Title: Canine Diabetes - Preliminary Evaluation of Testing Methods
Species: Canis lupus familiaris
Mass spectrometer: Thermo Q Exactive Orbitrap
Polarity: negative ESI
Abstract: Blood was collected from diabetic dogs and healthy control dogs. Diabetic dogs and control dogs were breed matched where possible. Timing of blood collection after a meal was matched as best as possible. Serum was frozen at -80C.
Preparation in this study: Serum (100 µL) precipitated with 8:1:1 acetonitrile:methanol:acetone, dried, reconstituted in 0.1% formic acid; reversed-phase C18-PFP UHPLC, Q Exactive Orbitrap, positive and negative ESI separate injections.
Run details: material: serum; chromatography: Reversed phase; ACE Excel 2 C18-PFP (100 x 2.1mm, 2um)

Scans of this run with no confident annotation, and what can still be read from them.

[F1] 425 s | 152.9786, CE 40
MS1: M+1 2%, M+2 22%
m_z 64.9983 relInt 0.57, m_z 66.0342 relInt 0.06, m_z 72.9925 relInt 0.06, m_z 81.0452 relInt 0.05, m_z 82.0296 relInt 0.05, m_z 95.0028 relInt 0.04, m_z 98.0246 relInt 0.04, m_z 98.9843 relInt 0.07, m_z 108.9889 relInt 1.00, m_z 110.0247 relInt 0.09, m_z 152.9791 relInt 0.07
Reads as inorganic or metal-containing ion. This scan alone may not settle the call.

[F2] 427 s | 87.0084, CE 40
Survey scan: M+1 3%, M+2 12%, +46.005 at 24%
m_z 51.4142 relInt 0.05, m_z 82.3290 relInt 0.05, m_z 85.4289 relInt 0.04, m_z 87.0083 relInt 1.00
The ion is C3H3O3-. Possibly formed in the source.

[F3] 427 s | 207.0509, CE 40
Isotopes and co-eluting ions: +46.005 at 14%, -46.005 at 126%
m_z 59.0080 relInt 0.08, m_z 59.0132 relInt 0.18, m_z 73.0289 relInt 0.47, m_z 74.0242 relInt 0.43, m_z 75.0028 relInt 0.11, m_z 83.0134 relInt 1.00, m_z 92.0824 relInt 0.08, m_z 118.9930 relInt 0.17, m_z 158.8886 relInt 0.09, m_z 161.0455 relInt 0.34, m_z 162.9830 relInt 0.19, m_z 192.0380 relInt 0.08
The ion is C7H11O7-. This scan alone may not settle the call.
Peak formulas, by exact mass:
- 59.0132 C2H3O2-
- 73.0289 C3H5O2-
- 83.0134 C4H3O2-
- 161.0455 C6H9O5-

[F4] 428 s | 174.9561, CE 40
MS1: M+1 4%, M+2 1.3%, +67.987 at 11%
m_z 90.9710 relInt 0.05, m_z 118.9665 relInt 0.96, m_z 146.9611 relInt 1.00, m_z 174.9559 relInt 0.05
Probably not a sample metabolite as such: calcium adduct ion, CaC3H3O6-.

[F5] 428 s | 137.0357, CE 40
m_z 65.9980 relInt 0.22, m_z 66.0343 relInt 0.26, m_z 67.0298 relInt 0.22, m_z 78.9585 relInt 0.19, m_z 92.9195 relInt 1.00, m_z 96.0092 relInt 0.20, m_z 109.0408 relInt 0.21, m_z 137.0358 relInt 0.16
The ion is C6H5N2O2-. The spectrum may be mixed.

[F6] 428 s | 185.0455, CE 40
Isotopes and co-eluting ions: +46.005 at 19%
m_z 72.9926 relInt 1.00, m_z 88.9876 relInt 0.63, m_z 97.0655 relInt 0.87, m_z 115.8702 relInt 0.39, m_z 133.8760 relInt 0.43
C8H9O5-; most likely C8H10O5 as [M-H]-. No structure assigned.
Peak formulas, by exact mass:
- 72.9926 C2HO3-
- 88.9876 C2HO4-
- 97.0655 C6H9O-
Structure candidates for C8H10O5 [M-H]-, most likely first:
- 15% 2-hydroxy-3-(2-methylidenecyclopropyl)butanedioic acid, C=C1CC1C(C(=O)O)C(O)C(=O)O
- 85% something else

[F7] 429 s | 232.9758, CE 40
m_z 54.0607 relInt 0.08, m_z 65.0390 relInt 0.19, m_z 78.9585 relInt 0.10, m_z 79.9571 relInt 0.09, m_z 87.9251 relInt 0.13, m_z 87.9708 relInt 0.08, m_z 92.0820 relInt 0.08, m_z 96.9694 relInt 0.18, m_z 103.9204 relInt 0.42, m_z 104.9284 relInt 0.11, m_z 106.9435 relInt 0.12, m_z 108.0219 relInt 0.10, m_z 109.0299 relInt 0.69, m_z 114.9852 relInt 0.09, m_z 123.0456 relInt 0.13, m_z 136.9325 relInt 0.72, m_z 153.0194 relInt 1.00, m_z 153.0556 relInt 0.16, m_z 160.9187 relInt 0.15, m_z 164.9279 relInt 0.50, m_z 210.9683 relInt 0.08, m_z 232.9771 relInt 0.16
C7H5O7S-; most likely C7H6O7S as [M-H]-. No structure assigned. Some main peaks are unassigned, so the spectrum may be mixed. The spectrum may be mixed.

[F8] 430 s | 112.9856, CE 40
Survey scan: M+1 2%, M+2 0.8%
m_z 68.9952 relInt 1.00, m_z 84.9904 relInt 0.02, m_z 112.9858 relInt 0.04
Likely Trifluoroacetic acid, O=C(O)C(F)(F)F (C2HF3O2, [M-H]-). Class: Carboxylic acids and derivatives.
Peak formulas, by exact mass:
- 68.9952 CF3-
- 112.9858 C2F3O2- (precursor)
Structure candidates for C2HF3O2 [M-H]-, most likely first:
- 81% Trifluoroacetic acid, O=C(O)C(F)(F)F
- 19% something else

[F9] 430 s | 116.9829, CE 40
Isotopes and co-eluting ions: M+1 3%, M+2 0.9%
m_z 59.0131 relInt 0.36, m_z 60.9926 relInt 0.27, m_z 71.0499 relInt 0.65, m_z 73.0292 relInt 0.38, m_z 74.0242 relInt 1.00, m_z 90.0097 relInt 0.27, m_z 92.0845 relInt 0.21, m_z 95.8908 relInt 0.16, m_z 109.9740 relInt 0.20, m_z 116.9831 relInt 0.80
The ion is C3HO5-. Possibly formed in the source. Some main peaks are unassigned, so the spectrum may be mixed.

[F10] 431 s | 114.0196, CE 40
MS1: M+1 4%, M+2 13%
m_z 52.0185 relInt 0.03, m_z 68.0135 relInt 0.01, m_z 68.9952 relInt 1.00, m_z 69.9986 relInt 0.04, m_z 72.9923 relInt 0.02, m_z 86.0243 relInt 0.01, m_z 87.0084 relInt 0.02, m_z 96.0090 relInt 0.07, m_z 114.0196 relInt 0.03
C4H4NO3-; most likely C4H5NO3 as [M-H]-. No structure assigned. Some main peaks are unassigned, so the spectrum may be mixed.

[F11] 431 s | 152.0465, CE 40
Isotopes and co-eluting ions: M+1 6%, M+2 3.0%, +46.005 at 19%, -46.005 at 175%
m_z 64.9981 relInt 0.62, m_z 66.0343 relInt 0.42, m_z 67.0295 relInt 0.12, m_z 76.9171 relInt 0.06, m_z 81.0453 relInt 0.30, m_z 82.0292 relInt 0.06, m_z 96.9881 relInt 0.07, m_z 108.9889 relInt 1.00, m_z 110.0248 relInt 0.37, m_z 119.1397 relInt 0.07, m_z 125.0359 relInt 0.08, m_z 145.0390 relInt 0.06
Tentative composition C6H6N3O2-. Some main peaks are unassigned, so the spectrum may be mixed.

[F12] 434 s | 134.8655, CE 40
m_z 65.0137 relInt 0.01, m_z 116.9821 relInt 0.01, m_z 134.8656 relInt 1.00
Reads as inorganic or metal-containing ion. This scan alone may not settle the call.

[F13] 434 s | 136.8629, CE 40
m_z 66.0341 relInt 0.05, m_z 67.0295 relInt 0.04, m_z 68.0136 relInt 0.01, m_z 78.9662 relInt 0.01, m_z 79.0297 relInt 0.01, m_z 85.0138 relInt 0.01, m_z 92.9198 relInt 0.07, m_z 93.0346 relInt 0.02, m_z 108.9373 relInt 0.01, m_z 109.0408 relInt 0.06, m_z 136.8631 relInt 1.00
Not annotated.

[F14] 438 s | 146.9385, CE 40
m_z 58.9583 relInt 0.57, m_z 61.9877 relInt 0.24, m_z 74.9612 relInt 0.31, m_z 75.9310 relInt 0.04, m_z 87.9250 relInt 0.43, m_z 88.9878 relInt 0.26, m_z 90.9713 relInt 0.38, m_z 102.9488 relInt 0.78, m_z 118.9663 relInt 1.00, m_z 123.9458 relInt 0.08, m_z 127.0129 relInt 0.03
Reads as inorganic or metal-containing ion. The spectrum may be mixed.

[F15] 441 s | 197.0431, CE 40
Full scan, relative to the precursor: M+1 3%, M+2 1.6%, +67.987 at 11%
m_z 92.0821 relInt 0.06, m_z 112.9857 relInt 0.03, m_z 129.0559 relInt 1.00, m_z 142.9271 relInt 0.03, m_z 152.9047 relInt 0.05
Likely 2-Isopropylmalic acid, CC(C)C(O)(CC(=O)O)C(=O)O (C7H12O5, [M+Na-2H]-). This ion alone may not settle the call.
Peak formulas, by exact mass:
- 129.0559 C6H9O3-

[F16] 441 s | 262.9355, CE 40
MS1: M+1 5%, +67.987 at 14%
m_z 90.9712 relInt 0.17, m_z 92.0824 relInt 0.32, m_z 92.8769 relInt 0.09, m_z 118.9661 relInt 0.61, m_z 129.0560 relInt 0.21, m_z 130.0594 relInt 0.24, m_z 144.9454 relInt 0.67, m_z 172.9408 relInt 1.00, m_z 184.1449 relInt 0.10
Reads as inorganic or metal-containing ion.

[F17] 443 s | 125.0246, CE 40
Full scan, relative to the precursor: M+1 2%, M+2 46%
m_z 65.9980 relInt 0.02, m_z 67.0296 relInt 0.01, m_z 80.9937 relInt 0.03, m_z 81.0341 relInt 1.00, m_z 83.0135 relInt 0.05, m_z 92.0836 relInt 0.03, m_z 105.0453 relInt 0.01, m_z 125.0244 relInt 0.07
C6H5O3-; most likely C6H6O3 as [M-H]-. No structure assigned.
Peak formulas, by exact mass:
- 81.0341 C5H5O-
- 83.0135 C4H3O2-
- 125.0244 C6H5O3- (precursor)
Structure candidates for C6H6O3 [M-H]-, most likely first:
- 15% 4-Hydroxy-6-methyl-2-pyrone, Cc1cc(O)cc(=O)o1
- 3% 4-hydroxy-5-methylpyran-2-one, Cc1coc(=O)cc1O
- 82% something else

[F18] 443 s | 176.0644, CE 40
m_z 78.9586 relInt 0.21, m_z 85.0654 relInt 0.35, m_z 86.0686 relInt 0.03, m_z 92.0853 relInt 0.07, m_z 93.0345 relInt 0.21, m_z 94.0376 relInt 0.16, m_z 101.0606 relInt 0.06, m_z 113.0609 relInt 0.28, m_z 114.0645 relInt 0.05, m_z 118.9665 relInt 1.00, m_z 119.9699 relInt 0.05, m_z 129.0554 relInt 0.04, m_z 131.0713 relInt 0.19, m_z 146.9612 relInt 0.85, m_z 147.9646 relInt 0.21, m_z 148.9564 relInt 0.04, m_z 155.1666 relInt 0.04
The ion is C7H11O5-. What was isolated is the M+1 isotope of that ion. The spectrum may be mixed.

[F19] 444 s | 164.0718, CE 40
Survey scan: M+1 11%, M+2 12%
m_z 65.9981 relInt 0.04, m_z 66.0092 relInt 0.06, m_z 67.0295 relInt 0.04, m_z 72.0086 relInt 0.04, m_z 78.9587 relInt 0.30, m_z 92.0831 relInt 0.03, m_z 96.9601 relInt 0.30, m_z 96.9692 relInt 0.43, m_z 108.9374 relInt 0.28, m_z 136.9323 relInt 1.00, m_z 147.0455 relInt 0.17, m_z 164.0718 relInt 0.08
The ion is C9H10NO2-. Some main peaks are unassigned, so the spectrum may be mixed.

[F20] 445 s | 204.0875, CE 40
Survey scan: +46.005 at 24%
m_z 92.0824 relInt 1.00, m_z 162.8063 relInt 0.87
The ion is C8H14NO5-. This ion alone may not settle the call. Some main peaks are unassigned, so the spectrum may be mixed.

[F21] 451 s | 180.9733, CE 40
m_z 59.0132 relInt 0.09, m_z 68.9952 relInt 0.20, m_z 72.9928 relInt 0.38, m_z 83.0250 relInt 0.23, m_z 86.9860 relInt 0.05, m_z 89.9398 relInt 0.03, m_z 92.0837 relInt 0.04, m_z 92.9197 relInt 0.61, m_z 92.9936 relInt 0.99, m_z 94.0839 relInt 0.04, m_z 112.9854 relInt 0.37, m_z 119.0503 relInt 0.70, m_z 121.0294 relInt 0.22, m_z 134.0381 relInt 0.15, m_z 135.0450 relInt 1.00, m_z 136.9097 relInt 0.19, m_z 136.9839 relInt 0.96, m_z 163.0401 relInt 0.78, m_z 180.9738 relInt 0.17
Neutral losses: CO2 to 136.9839. The spectrum may be mixed.

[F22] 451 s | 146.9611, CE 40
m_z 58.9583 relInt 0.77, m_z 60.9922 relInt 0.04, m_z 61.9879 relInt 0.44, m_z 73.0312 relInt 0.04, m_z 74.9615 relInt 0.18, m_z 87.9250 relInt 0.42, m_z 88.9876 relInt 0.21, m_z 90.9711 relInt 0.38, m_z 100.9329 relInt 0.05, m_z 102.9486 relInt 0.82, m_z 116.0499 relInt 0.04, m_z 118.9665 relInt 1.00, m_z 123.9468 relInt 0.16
Reads as inorganic or metal-containing ion. The spectrum may be mixed.
